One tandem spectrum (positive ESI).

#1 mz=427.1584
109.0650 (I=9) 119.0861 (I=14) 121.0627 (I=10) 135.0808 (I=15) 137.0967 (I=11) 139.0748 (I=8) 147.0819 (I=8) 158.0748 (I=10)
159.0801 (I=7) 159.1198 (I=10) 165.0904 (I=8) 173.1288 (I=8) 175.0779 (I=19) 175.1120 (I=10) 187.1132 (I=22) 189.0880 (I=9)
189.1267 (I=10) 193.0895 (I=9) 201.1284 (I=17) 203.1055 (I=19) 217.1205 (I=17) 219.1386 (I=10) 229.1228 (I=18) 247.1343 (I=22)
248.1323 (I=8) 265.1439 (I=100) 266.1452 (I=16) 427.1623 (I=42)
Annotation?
Small ions: 173.1288 C8H17N2O2+, 137.0967 C9H13O+, 135.0808 C9H11O+, 119.0861 C9H11+, 109.0650 C7H9O+. Observed at 1.9 min.

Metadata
Source given for the study: food metagenome
MS platform: maXis
Preparation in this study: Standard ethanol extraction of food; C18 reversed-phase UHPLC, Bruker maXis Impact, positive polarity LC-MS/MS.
Study design: Untargeted LC-MS/MS metabolomics of a plate of diverse complex food samples from the Global FoodOmics project. Each run is a different food item extracted with ethanol; no treatment comparison is designed.
Food item: fava bean from veggie dish
Method: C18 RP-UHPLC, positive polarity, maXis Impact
Material: food
Extract: ethanol
Title: GFOP - Food - Plate9 complex
